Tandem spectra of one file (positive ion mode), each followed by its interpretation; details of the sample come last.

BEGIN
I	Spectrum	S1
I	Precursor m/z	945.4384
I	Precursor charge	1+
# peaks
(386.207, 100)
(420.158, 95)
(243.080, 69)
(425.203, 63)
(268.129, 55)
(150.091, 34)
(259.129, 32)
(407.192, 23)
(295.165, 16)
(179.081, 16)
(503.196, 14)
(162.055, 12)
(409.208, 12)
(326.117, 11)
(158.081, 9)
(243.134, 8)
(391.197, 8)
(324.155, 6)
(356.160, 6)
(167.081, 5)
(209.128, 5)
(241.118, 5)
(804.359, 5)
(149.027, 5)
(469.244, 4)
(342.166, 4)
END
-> By mass alone: 167.081 C8H11N2O2+, 158.081 C7H12NO3+, 150.091 C9H12NO+. Formula: undetermined. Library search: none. RT 8.0 min.

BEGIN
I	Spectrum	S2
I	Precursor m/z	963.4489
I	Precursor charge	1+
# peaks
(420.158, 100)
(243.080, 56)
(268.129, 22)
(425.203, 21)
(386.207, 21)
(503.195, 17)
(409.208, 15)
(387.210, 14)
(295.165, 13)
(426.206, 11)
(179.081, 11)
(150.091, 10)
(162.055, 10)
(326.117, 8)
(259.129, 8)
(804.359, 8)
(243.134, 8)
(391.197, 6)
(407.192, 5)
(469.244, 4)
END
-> Tentative composition C44H67N8O14S+. Confidence 0.51. RT 8.0 min.
Annotated peaks: m/z 150.091 C9H12NO+ | m/z 243.134 C11H19N2O4+ | m/z 259.129 C11H19N2O5+ | m/z 268.129 C12H18N3O4+ | m/z 295.165 C15H23N2O4+ | m/z 326.117 C14H20N3O4S+ | m/z 804.359 C37H54N7O11S+

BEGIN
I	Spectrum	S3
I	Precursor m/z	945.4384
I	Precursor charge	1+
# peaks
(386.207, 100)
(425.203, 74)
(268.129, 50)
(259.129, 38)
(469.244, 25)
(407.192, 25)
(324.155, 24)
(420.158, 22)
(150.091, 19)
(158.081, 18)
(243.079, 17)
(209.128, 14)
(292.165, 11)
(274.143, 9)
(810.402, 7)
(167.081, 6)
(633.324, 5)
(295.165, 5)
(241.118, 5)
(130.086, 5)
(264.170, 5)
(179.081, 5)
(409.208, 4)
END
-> By mass alone: 167.081 C8H11N2O2+, 158.081 C7H12NO3+, 150.091 C9H12NO+, 130.086 C6H12NO2+. Formula: undetermined. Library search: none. RT 8.1 min.

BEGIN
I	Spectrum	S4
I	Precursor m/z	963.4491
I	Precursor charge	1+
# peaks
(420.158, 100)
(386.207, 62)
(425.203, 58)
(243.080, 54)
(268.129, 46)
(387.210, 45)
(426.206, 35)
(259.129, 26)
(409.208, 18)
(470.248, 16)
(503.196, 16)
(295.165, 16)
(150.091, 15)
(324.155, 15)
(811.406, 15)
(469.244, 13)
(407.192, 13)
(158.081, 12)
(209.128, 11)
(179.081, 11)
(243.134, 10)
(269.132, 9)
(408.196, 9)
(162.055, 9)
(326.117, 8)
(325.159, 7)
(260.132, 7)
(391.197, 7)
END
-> Tentative composition C44H67N8O14S+. Confidence 0.51. RT 8.1 min.
Annotated peaks: m/z 150.091 C9H12NO+ | m/z 158.081 C7H12NO3+ | m/z 243.134 C11H19N2O4+ | m/z 259.129 C11H19N2O5+ | m/z 268.129 C12H18N3O4+ | m/z 295.165 C15H23N2O4+ | m/z 324.155 C15H22N3O5+ | m/z 326.117 C14H20N3O4S+

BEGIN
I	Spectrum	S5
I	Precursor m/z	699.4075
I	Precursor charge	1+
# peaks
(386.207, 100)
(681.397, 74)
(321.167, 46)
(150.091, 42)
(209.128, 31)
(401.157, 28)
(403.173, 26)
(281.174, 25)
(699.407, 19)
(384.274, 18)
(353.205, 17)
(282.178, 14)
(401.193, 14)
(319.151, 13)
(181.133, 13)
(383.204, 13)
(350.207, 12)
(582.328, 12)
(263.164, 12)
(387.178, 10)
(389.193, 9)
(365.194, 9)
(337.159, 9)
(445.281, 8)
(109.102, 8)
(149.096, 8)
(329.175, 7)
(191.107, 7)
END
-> Precursor loses H2O to 681.397. By mass alone: 150.091 C9H12NO+, 149.096 C10H13O+, 109.102 C8H13+. Formula: undetermined. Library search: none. RT 8.1 min.

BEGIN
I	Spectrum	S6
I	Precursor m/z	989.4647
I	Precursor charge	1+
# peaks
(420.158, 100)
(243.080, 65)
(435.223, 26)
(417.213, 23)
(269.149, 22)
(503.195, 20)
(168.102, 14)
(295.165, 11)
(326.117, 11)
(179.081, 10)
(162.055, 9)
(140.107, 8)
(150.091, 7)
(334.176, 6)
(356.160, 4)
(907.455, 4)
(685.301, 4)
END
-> By mass alone: 150.091 C9H12NO+, 140.107 C8H14NO+. Formula: undetermined. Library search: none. RT 8.4 min.

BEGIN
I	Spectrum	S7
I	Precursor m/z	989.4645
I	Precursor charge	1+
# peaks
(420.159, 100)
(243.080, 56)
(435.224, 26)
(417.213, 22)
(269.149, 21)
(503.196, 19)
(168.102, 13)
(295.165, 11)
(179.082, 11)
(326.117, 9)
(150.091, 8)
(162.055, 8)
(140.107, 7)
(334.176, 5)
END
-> By mass alone: 168.102 C9H14NO2+, 150.091 C9H12NO+, 140.107 C8H14NO+. Formula: undetermined. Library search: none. RT 8.6 min.

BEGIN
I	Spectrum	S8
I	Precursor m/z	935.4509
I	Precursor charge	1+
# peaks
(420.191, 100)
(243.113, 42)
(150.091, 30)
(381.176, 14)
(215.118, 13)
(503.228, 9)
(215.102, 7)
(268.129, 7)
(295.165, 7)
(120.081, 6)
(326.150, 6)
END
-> By mass alone: 150.091 C9H12NO+, 120.081 C8H10N+. Formula: undetermined. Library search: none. RT 8.6 min.

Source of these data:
Organism: Cyanobacteria
Acquired on: Q Exactive
Study design: Cyanobacterial crude extract, solid-phase extraction fractions and a purified Rivulariapeptolide were screened by high-resolution MS/MS. The aim was to find and characterise Rivulariapeptolide derivatives. There is no replicated experimental design.
Preparation in this study: Crude extract, SPE fractions and purified compound analysed by UHR-MS/MS on a Q Exactive at 140k resolution.
Run details: method: Q Exactive, 140k resolution
Title: MS/MS screening of Rivulariapeptolide Extracts
Accession: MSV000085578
